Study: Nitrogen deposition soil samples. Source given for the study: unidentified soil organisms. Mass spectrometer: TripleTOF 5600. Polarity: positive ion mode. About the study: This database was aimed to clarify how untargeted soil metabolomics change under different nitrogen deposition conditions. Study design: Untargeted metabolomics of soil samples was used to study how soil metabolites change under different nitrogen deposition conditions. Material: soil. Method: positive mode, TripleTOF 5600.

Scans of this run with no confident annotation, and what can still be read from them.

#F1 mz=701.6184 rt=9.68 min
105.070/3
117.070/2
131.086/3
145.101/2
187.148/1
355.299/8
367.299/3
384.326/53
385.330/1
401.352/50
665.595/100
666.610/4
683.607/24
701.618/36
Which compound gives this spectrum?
[M+H]+ of C44H80N2O4; a weak lead is CCCCCCC(O)CCCCCCCCCCC(=O)NCc1cccc(CNC(=O)CCCCCCCCCCC(O)CCCCCC)c1 or something close to it. Likely class: Fatty Acyls.
Fragment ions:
  355.299 C25H39O+
  384.326 C26H42NO+
  401.352 C26H45N2O+
  665.595 C44H77N2O2+ loss of 2 H2O
  683.607 C44H79N2O3+ loss of H2O
  701.618 precursor
Structure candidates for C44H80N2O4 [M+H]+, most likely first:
  0.55 CCCCCCC(O)CCCCCCCCCCC(=O)NCc1cccc(CNC(=O)CCCCCCCCCCC(O)CCCCCC)c1
  0.05 CCCCCCC(O)CCCCCCCCCCC(=O)NCc1ccc(CNC(=O)CCCCCCCCCCC(O)CCCCCC)cc1
  0.40 other

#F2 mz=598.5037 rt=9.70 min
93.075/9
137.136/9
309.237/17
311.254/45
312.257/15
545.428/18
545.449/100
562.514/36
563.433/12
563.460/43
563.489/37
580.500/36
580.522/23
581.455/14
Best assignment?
Best ion formula, uncertain: C35H68NO6+. Much of the strong signal is not assigned to this ion.

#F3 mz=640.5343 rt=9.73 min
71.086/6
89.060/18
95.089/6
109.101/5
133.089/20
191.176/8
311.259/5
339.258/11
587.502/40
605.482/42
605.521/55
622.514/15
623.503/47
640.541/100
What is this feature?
Best ion formula, uncertain: C34H74NO9+. This spectrum alone may not be enough to confirm it.

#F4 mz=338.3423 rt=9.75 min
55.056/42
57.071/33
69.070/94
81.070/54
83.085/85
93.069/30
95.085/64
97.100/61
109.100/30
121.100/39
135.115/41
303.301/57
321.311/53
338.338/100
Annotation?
Ranked ion formulas (unconfirmed): C22H44NO+ (75% of fragment height). Top candidate: [M+H]+ of C22H43NO. Assuming C22H44NO+: main product ions: 121.100 C9H13+, 109.100 C8H13+, 97.100 C7H13+, 95.085 C7H11+, 93.069 C7H9+, 83.085 C6H11+, 81.070 C6H9+, 69.070 C5H9+, 57.071 C4H9+, 55.056 C4H7+. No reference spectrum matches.

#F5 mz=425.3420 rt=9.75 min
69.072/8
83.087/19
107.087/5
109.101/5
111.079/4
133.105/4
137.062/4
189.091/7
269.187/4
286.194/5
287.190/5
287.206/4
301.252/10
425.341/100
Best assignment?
Best ion formula, uncertain: C29H45O2+.
Fragment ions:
  83.087 C6H11+
  107.087 C8H11+
  109.101 C8H13+
  111.079 C7H11O+
  189.091 C12H13O2+
  301.252 C21H33O+
  425.341 precursor
Structure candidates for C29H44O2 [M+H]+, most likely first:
  0.09 CCC(C=CC(C)C1CCC2C3=C(CCC21C)C1(C)CCC(O)CC1=CC3=O)C(C)C
  0.04 CC(C)=CCCC(=O)C1(CC=C(C)CCC=C(C)C)CC(CC=C(C)C)C(C)=CC1=O
  0.87 other

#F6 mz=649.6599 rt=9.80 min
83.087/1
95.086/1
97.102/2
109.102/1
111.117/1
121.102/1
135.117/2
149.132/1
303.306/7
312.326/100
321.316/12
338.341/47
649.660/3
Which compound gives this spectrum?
Best ion formula, uncertain: C42H85N2O2+.
Fragment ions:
  303.306 C22H39+
  312.326 C20H42NO+
  321.316 C22H41O+
  338.341 C22H44NO+
  649.660 precursor

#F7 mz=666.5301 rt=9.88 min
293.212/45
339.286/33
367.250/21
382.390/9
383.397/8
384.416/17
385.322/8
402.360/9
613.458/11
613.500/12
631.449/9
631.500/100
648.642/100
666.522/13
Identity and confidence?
Composition C39H72NO7+; not identified further. This scan alone may not settle the call.

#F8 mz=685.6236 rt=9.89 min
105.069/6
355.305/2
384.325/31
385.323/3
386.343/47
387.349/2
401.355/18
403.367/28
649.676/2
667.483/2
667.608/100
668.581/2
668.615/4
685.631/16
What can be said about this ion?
C44H81N2O3+; most likely C44H80N2O3 as [M+H]+. No structure assigned. Likely class: Fatty Acyls.
Fragment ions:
  105.069 C8H9+
  384.325 C26H42NO+
  386.343 C26H44NO+
  401.355 C26H45N2O+
  403.367 C26H47N2O+
  667.608 C44H79N2O2+ loss of H2O
  685.631 precursor
Structure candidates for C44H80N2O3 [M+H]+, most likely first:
  0.23 CCCCCCCCCCCCCCCCCC(=O)NCc1cccc(CNC(=O)CCCCCCCCCCC(O)CCCCCC)c1
  0.03 CCCCCCCCCCCCCCCCCC(=O)NCc1cccc(CNC(=O)CCCCCCCCCCCCCCCCCO)c1 (in silico)
  0.74 other

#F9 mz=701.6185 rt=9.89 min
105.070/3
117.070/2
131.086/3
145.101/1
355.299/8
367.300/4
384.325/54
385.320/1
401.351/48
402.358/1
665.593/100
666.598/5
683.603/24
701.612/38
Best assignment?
[M+H]+ of C44H80N2O4; a weak lead is CCCCCCC(O)CCCCCCCCCCC(=O)NCc1cccc(CNC(=O)CCCCCCCCCCC(O)CCCCCC)c1 or something close to it. Likely class: Fatty Acyls.
Fragment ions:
  355.299 C25H39O+
  384.325 C26H42NO+
  401.351 C26H45N2O+
  665.593 C44H77N2O2+ loss of 2 H2O
  683.603 C44H79N2O3+ loss of H2O
  701.612 precursor
Structure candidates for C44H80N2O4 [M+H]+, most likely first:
  0.55 CCCCCCC(O)CCCCCCCCCCC(=O)NCc1cccc(CNC(=O)CCCCCCCCCCC(O)CCCCCC)c1
  0.05 CCCCCCC(O)CCCCCCCCCCC(=O)NCc1ccc(CNC(=O)CCCCCCCCCCC(O)CCCCCC)cc1
  0.40 other

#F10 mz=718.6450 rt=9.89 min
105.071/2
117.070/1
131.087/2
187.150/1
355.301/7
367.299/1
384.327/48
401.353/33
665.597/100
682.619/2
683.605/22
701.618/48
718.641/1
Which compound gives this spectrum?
C44H84N3O4+; most likely C44H80N2O4 as [M+NH4]+. No structure assigned.
Fragment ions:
  355.301 C25H39O+
  384.327 C26H42NO+
  401.353 C26H45N2O+
  665.597 C44H77N2O2+ loss of 2 H2O + NH3
  683.605 C44H79N2O3+ loss of H2O + NH3
  701.618 C44H81N2O4+ loss of NH3
  718.641 precursor
Structure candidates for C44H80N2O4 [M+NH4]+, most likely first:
  0.30 CCCCCCC(O)CCCCCCCCCCC(=O)NCc1cccc(CNC(=O)CCCCCCCCCCC(O)CCCCCC)c1
  0.08 CCCCCCC(O)CCCCCCCCCCC(=O)NCc1ccc(CNC(=O)CCCCCCCCCCC(O)CCCCCC)cc1
  0.62 other

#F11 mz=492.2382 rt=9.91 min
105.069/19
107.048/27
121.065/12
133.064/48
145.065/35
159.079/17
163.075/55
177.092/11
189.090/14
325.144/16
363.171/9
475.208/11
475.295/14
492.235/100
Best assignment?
C29H34NO6+; most likely C29H30O6 as [M+NH4]+. No structure assigned.
Fragment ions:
  105.069 C8H9+
  107.048 C7H7O+
  121.065 C8H9O+
  133.064 C9H9O+
  145.065 C10H9O+
  159.079 C11H11O+
  163.075 C10H11O2+
  177.092 C11H13O2+
  189.090 C12H13O2+
  325.144 C20H21O4+
  475.208 C29H31O6+ loss of NH3
  492.235 precursor
Structure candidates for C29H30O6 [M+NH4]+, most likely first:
  0.09 c1ccc(OCC2CO2)c(Cc2cccc(Cc3ccccc3OCC3CO3)c2OCC2CO2)c1
  0.06 CC(c1ccc(OCC2CO2)cc1)(c1ccc(OCC2CO2)cc1)c1ccc(OCC2CO2)cc1
  0.04 c1cc(OCC2CO2)ccc1Cc1ccc(Cc2ccc(OCC3CO3)cc2)c(OCC2CO2)c1
  0.81 other

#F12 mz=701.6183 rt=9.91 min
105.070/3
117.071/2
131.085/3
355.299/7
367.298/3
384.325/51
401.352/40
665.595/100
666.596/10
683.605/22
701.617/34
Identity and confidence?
[M+H]+ of C44H80N2O4; a weak lead is CCCCCCC(O)CCCCCCCCCCC(=O)NCc1cccc(CNC(=O)CCCCCCCCCCC(O)CCCCCC)c1 or something close to it. Likely class: Fatty Acyls.
Fragment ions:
  355.299 C25H39O+
  384.325 C26H42NO+
  401.352 C26H45N2O+
  665.595 C44H77N2O2+ loss of 2 H2O
  683.605 C44H79N2O3+ loss of H2O
  701.617 precursor
Structure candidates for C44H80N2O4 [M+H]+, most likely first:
  0.55 CCCCCCC(O)CCCCCCCCCCC(=O)NCc1cccc(CNC(=O)CCCCCCCCCCC(O)CCCCCC)c1
  0.05 CCCCCCC(O)CCCCCCCCCCC(=O)NCc1ccc(CNC(=O)CCCCCCCCCCC(O)CCCCCC)cc1
  0.40 other

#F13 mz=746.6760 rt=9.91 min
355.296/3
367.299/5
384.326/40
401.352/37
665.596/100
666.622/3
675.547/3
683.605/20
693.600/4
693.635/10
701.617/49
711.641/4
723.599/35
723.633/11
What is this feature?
Best ion formula, uncertain: C46H88N3O4+. This ion alone may not settle the call.
Fragment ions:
  384.326 C26H42NO+
  401.352 C26H45N2O+
  665.596 C44H77N2O2+ loss of C2H11NO2
  683.605 C44H79N2O3+ loss of C2H9NO
  693.635 C46H81N2O2+ loss of 2 H2O + NH3
  701.617 C44H81N2O4+ loss of C2H7N

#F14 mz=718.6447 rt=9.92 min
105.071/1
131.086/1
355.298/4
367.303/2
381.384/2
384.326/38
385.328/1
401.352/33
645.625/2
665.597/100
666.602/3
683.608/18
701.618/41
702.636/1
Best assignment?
C44H84N3O4+; most likely C44H80N2O4 as [M+NH4]+. No structure assigned.
Fragment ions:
  384.326 C26H42NO+
  401.352 C26H45N2O+
  665.597 C44H77N2O2+ loss of 2 H2O + NH3
  683.608 C44H79N2O3+ loss of H2O + NH3
  701.618 C44H81N2O4+ loss of NH3
Structure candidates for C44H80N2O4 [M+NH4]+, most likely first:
  0.30 CCCCCCC(O)CCCCCCCCCCC(=O)NCc1cccc(CNC(=O)CCCCCCCCCCC(O)CCCCCC)c1
  0.08 CCCCCCC(O)CCCCCCCCCCC(=O)NCc1ccc(CNC(=O)CCCCCCCCCCC(O)CCCCCC)cc1
  0.62 other

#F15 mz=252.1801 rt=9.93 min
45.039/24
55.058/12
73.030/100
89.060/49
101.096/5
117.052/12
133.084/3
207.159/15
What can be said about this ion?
Composition C11H26NO5+; not identified further. This ion alone may not settle the call. Much of the strong signal is not assigned to this ion.

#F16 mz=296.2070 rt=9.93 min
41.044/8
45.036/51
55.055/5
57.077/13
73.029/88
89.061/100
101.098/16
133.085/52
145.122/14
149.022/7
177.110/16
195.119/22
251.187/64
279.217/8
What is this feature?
Mass differences fit CH3NO to 251.187. Low-mass fragments fit 89.061 C4H9O2+, 73.029 C3H5O2+, 55.055 C4H7+. Commonly read as 89.061 (polyethylene glycol unit), though other structures fit. Formula: undetermined. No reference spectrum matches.

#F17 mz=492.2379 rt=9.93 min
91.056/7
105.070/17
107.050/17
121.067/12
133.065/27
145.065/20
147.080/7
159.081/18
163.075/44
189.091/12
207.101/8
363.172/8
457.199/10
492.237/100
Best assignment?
C29H34NO6+; most likely C29H30O6 as [M+NH4]+. No structure assigned.
Fragment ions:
  105.070 C8H9+
  107.050 C7H7O+
  133.065 C9H9O+
  145.065 C10H9O+
  147.080 C10H11O+
  159.081 C11H11O+
  163.075 C10H11O2+
  189.091 C12H13O2+
  207.101 C12H15O3+
  363.172 C27H23O+
  457.199 C29H29O5+ loss of H2O + NH3
  492.237 precursor
Structure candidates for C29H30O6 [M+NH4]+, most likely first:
  0.09 c1ccc(OCC2CO2)c(Cc2cccc(Cc3ccccc3OCC3CO3)c2OCC2CO2)c1
  0.06 CC(c1ccc(OCC2CO2)cc1)(c1ccc(OCC2CO2)cc1)c1ccc(OCC2CO2)cc1
  0.04 c1cc(OCC2CO2)ccc1Cc1ccc(Cc2ccc(OCC3CO3)cc2)c(OCC2CO2)c1
  0.81 other

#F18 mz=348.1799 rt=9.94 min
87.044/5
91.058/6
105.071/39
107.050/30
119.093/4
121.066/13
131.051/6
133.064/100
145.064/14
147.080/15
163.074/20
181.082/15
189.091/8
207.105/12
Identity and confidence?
C19H26NO5+; most likely C19H22O5 as [M+NH4]+. No structure assigned.
Fragment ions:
  87.044 C4H7O2+
  105.071 C8H9+
  107.050 C7H7O+
  133.064 C9H9O+
  145.064 C10H9O+
  147.080 C10H11O+
  163.074 C10H11O2+
  189.091 C12H13O2+
Structure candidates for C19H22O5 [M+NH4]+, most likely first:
  0.14 OCC(O)COc1ccc(Cc2ccc(OCC3CO3)cc2)cc1
  0.06 OCC(O)COc1ccccc1Cc1ccccc1OCC1CO1
  0.05 OCC(O)COc1ccccc1Cc1ccc(OCC2CO2)cc1
  0.75 other

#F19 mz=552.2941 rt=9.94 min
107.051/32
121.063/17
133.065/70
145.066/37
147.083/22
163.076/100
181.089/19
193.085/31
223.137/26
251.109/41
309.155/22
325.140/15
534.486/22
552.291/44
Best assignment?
Best ion formula, uncertain: C32H42NO7+.
Fragment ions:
  121.063 C8H9O+
  133.065 C9H9O+
  145.066 C10H9O+
  163.076 C10H11O2+
  193.085 C11H13O3+
  251.109 C17H15O2+
  552.291 precursor

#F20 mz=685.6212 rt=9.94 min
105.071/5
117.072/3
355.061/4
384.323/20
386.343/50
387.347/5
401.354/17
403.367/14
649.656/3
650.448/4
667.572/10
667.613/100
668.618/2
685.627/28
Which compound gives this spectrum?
C44H81N2O3+; most likely C44H80N2O3 as [M+H]+. No structure assigned. Likely class: Fatty Acyls.
Fragment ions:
  105.071 C8H9+
  384.323 C26H42NO+
  386.343 C26H44NO+
  401.354 C26H45N2O+
  403.367 C26H47N2O+
  667.613 C44H79N2O2+ loss of H2O
  685.627 precursor
Structure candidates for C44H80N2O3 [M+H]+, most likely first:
  0.23 CCCCCCCCCCCCCCCCCC(=O)NCc1cccc(CNC(=O)CCCCCCCCCCC(O)CCCCCC)c1
  0.03 CCCCCCCCCCCCCCCCCC(=O)NCc1cccc(CNC(=O)CCCCCCCCCCCCCCCCCO)c1 (in silico)
  0.74 other

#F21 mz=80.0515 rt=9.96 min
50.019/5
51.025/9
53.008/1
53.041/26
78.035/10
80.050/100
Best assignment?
Composition C5H6N+; not identified further.

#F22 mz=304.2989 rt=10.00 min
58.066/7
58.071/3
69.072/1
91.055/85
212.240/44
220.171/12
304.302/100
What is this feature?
Composition C21H38N+; not identified further. Likely class: Benzene and substituted derivatives. This scan alone may not settle the call.
Fragment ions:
  58.066 C3H8N+
  91.055 C7H7+
  304.302 precursor

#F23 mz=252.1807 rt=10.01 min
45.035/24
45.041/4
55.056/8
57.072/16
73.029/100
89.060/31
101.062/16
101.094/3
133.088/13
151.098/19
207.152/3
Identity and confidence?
Tentatively 2-[2-(2-butoxyethoxy)ethoxy]ethyl formate, CCCCOCCOCCOCCOC=O (C11H22O5, [M+NH4]+). Likely class: Carboxylic acids and derivatives.
Fragment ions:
  45.035 C2H5O+
  73.029 C3H5O2+
  89.060 C4H9O2+
  151.098 C6H15O4+
Structure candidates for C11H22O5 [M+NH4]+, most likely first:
  0.52 2-[2-(2-butoxyethoxy)ethoxy]ethyl formate, CCCCOCCOCCOCCOC=O
  0.48 other

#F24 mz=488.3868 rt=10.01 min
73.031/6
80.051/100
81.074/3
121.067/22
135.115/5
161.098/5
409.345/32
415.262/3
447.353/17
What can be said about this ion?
Best ion formula, uncertain: C34H50NO+.
Fragment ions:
  80.051 C5H6N+
  135.115 C10H15+
  409.345 C29H45O+ loss of C5H5N

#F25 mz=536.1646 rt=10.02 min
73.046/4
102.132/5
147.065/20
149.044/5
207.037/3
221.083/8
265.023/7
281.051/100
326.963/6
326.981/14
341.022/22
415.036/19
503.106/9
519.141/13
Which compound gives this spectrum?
Likely siloxane background ion.

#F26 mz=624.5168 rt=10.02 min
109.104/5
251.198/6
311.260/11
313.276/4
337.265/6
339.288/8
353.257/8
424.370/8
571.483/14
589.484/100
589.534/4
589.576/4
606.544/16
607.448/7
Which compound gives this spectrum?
Best ion formula, uncertain: C37H70NO6+.
Fragment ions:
  251.198 C16H27O2+
  339.288 C21H39O3+
  589.484 C37H65O5+ loss of H2O + NH3

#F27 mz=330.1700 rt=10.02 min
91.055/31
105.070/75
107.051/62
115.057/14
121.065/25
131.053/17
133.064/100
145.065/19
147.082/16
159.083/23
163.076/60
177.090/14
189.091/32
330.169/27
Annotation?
[M+NH4]+ of C19H20O4; a weak lead is c1cc(OCC2CO2)ccc1Cc1ccc(OCC2CO2)cc1 or something close to it. Likely class: Benzene and substituted derivatives.
Fragment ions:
  91.055 C7H7+
  105.070 C8H9+
  121.065 C8H9O+
  133.064 C9H9O+
  145.065 C10H9O+
  163.076 C10H11O2+
  177.090 C11H13O2+
  189.091 C12H13O2+
  330.169 precursor
Structure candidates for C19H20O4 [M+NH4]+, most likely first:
  0.30 c1cc(OCC2CO2)ccc1Cc1ccc(OCC2CO2)cc1
  0.12 c1ccc(OCC2CO2)c(Cc2ccccc2OCC2CO2)c1
  0.07 c1ccc(OCC2CO2)c(Cc2ccc(OCC3CO3)cc2)c1
  0.51 other

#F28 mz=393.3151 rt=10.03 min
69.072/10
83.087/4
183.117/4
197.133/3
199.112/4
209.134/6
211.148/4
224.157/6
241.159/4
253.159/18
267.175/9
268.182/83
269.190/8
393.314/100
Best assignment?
Tentatively Ergosta-4,6,8(14),22-tetraen-3-one, CC(C)C(C)C=CC(C)C1CCC2=C3C=CC4=CC(=O)CCC4(C)C3CCC21C (C28H40O, [M+H]+).
Fragment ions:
  183.117 C14H15+
  199.112 C14H15O+
  209.134 C16H17+
  211.148 C16H19+
  241.159 C17H21O+
  253.159 C18H21O+
  267.175 C19H23O+
  269.190 C19H25O+
  393.314 precursor
Structure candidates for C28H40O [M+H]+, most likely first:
  0.66 Ergosta-4,6,8(14),22-tetraen-3-one, CC(C)C(C)C=CC(C)C1CCC2=C3C=CC4=CC(=O)CCC4(C)C3CCC21C
  0.34 other

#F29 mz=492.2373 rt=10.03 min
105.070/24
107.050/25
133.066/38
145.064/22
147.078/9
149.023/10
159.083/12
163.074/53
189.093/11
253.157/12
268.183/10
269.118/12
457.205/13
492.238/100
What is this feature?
C29H34NO6+; most likely C29H30O6 as [M+NH4]+. No structure assigned.
Fragment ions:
  105.070 C8H9+
  107.050 C7H7O+
  133.066 C9H9O+
  145.064 C10H9O+
  149.023 C8H5O3+
  163.074 C10H11O2+
  253.157 C18H21O+
  269.118 C17H17O3+
  457.205 C29H29O5+ loss of H2O + NH3
  492.238 precursor
Structure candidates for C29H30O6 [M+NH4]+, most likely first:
  0.09 c1ccc(OCC2CO2)c(Cc2cccc(Cc3ccccc3OCC3CO3)c2OCC2CO2)c1
  0.06 CC(c1ccc(OCC2CO2)cc1)(c1ccc(OCC2CO2)cc1)c1ccc(OCC2CO2)cc1
  0.04 c1cc(OCC2CO2)ccc1Cc1ccc(Cc2ccc(OCC3CO3)cc2)c(OCC2CO2)c1
  0.81 other
